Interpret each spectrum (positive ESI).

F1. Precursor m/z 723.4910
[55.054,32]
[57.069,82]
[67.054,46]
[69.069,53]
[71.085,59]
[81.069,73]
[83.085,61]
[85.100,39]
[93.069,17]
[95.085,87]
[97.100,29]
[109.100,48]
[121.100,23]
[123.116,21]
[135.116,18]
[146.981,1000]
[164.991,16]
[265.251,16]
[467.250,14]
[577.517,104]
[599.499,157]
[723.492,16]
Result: Tentative composition C39H73NaO8P+. This ion alone may not settle the call. RT 15.1 min.

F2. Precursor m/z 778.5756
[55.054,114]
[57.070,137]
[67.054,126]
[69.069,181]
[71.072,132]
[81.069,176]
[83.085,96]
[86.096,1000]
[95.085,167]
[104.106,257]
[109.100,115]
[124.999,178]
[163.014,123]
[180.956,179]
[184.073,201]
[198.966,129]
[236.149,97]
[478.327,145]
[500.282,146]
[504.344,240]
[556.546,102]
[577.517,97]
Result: Small ions: 104.106 C5H14NO+, 95.085 C7H11+, 86.096 C5H12N+, 81.069 C6H9+, 69.069 C5H9+. Often a marker: 104.106 (choline); isomers are possible. No confident formula. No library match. RT 15.1 min.

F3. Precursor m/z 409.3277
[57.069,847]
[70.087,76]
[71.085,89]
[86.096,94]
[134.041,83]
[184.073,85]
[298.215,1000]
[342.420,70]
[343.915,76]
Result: Small ions: 86.096 C5H12N+, 71.085 C5H11+, 57.069 C4H9+. No confident formula. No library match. RT 15.0 min.

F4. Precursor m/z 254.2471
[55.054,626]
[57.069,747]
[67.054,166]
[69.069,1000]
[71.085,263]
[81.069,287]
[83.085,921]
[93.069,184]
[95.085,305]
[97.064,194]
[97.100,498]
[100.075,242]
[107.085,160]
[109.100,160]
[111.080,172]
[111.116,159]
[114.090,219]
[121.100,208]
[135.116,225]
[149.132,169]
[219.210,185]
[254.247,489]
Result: Neutral losses: H2O + NH3 to 219.210. A weak lead: FA 16:1 amide, C16H31NO, [M+H]+. RT 15.0 min.

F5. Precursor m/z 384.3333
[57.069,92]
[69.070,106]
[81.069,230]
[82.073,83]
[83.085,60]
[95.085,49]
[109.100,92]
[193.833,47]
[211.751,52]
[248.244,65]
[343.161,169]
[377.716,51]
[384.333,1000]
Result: Tentative composition C27H43O+. The selected precursor is its M+1 isotope peak. RT 15.1 min.

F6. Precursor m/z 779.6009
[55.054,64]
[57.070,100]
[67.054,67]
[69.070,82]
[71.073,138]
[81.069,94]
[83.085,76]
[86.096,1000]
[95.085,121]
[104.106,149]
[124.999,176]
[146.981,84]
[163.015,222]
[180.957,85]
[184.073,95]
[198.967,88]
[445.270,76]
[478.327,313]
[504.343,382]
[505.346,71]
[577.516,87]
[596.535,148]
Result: Likely the lipid SM 38:2;O2 (C43H85N2O6P, [M+Na]+). This ion alone may not settle the call. RT 15.1 min.

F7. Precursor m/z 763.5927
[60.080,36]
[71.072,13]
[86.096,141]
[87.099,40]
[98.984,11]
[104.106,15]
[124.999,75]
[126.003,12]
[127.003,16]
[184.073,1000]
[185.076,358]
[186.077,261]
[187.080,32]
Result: Tentative composition C41H84N2O8P+. RT 15.0 min.

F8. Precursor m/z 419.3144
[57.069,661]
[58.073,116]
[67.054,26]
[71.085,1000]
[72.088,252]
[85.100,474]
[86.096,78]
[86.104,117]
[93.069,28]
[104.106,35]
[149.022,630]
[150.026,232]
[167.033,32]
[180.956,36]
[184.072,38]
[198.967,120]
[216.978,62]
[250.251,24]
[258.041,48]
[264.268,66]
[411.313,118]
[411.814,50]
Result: Tentatively Diisononyl phthalate, CC(C)CCCCCCOC(=O)c1ccccc1C(=O)OCCCCCCC(C)C or a related isomer (C26H42O4, [M+H]+). Likely class: Benzene and substituted derivatives. RT 15.0 min.
Ranked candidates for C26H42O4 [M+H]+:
  37% Diisononyl phthalate, CC(C)CCCCCCOC(=O)c1ccccc1C(=O)OCCCCCCC(C)C
  9% Bis(3,5,5-trimethylhexyl) phthalate, CC(CCOC(=O)c1ccccc1C(=O)OCCC(C)CC(C)(C)C)CC(C)(C)C
  6% CC(C)CCCCCCCOC(=O)c1ccccc1C(=O)OCCCCCC(C)C
  3% Dinonyl phthalate, CCCCCCCCCOC(=O)c1ccccc1C(=O)OCCCCCCCCC
  3% bis(2,6-dimethylheptyl) benzene-1,2-dicarboxylate, CC(C)CCCC(C)COC(=O)c1ccccc1C(=O)OCC(C)CCCC(C)C
  42% other

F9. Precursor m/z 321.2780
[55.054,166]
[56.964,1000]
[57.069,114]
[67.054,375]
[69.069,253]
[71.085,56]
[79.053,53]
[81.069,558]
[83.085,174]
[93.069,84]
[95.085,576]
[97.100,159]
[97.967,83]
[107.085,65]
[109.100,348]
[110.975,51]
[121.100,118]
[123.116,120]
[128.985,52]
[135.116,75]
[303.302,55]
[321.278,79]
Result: Composition C21H37O2+; not identified further. RT 15.0 min.

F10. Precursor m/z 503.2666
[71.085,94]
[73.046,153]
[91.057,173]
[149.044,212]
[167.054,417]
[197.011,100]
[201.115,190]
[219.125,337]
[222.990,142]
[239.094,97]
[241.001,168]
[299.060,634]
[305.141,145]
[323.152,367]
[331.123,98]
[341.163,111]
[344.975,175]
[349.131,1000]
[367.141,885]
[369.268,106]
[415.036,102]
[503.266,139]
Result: Small ions: 149.044 C5H9O5+, 71.085 C5H11+. No confident formula. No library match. RT 15.0 min.

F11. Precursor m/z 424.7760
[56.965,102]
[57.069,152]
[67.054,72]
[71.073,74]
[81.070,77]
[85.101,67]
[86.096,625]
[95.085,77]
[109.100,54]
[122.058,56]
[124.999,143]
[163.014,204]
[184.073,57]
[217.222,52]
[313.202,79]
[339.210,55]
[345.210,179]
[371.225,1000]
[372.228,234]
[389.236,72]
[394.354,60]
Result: Small ions: 95.085 C7H11+, 86.096 C5H12N+, 81.070 C6H9+, 67.054 C5H7+, 57.069 C4H9+. No confident formula. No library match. RT 15.1 min.

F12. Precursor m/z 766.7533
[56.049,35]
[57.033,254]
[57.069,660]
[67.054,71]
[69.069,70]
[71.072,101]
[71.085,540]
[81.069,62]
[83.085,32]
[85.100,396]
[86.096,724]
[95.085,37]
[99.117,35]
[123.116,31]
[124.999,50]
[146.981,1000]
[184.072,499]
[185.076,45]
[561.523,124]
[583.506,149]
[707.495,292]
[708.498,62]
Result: Small ions: 86.096 C5H12N+, 85.100 C6H13+, 71.085 C5H11+, 57.069 C4H9+, 57.033 C3H5O+. No confident formula. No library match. RT 15.1 min.

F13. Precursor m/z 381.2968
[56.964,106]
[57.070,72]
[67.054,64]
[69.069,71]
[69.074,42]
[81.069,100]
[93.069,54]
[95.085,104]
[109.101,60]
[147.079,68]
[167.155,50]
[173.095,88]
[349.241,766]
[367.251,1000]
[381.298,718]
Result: Small ions: 95.085 C7H11+, 81.069 C6H9+, 69.069 C5H9+, 67.054 C5H7+, 57.070 C4H9+. No confident formula. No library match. RT 15.0 min.

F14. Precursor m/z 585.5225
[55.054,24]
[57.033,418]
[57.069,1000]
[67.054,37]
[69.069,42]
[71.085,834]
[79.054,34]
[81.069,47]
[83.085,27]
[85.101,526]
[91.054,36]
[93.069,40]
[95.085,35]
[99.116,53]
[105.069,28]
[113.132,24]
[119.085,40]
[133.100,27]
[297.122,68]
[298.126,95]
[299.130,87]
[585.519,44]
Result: Tentative composition C39H69O3+. RT 15.0 min.

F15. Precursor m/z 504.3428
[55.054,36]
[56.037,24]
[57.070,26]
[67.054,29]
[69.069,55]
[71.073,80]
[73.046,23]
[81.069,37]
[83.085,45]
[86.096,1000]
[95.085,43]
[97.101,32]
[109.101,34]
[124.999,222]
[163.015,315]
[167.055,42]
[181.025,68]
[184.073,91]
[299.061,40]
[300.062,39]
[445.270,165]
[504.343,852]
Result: Tentative composition C26H51NO6P+. Likely class: Glycerophospholipids. RT 15.1 min.

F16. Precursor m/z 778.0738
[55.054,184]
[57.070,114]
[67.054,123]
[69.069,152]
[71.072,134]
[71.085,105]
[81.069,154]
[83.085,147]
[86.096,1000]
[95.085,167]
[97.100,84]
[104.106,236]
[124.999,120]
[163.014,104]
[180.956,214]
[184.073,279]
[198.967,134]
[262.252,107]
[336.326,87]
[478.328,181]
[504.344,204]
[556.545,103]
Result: Small ions: 104.106 C5H14NO+, 95.085 C7H11+, 86.096 C5H12N+, 81.069 C6H9+, 55.054 C4H7+. Often a marker: 104.106 (choline); isomers are possible. No confident formula. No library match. RT 15.1 min.

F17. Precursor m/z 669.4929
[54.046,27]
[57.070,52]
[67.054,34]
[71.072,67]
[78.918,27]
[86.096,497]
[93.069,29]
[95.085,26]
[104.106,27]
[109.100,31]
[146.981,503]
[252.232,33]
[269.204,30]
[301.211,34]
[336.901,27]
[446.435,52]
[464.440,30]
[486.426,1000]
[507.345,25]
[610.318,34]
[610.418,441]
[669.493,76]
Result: Neutral losses: C3H9N to 610.418. A weak lead: SM 30:1;O2, C35H71N2O6P, [M+Na]+. RT 15.0 min.

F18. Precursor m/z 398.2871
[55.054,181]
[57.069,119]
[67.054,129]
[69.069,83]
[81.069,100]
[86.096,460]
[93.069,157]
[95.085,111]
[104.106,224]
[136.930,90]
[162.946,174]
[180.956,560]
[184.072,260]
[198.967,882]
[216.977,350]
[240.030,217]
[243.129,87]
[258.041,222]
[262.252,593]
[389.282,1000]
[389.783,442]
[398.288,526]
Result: Small ions: 104.106 C5H14NO+, 93.069 C7H9+, 86.096 C5H12N+, 67.054 C5H7+, 55.054 C4H7+. Often a marker: 104.106 (choline); isomers are possible. No confident formula. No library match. RT 15.0 min.

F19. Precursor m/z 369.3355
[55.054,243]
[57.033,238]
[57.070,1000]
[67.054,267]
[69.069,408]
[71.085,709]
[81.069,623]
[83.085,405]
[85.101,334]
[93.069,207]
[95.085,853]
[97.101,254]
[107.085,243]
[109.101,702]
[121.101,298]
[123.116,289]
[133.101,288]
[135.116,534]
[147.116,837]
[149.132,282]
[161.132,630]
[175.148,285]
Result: Tentative composition C23H45O3+. RT 15.0 min.

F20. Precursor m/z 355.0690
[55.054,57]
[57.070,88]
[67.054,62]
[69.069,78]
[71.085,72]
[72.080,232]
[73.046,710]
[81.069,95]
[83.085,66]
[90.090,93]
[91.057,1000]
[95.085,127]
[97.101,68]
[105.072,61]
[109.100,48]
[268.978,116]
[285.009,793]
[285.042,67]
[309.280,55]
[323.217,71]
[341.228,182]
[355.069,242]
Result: Reads as metal adduct ion. RT 15.1 min.

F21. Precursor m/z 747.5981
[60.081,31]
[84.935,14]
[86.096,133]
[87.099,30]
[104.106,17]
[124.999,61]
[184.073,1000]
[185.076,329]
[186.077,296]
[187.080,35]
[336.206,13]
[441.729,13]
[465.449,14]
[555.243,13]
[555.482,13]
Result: Small ions: 86.096 C5H12N+. Ranked ion formulas (unconfirmed): C41H84N2O7P+ (80% of fragment height). If right, neutral C41H83N2O7P, [M+H]+. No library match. RT 15.1 min.

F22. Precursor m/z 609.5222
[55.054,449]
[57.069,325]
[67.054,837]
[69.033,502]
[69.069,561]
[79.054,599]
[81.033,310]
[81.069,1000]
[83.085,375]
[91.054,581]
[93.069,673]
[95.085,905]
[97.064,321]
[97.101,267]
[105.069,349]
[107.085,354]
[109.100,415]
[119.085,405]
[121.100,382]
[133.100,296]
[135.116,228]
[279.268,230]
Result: Small ions: 95.085 C7H11+, 93.069 C7H9+, 81.069 C6H9+, 79.054 C6H7+, 67.054 C5H7+. Ranked ion formulas (unconfirmed): C41H69O3+ (100% of fragment height). If right, neutral C41H68O3, [M+H]+. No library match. RT 15.0 min.

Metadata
Species: Homo sapiens
MS platform: Orbitrap Fusion Lumos
Preparation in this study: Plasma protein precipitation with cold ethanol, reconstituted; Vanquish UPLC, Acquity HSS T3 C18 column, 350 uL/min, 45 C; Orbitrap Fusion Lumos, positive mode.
Run details: extract: cold ethanol protein precipitation; material: plasma (NIST SRM 1950); method: C18 HSS T3, positive mode
Project: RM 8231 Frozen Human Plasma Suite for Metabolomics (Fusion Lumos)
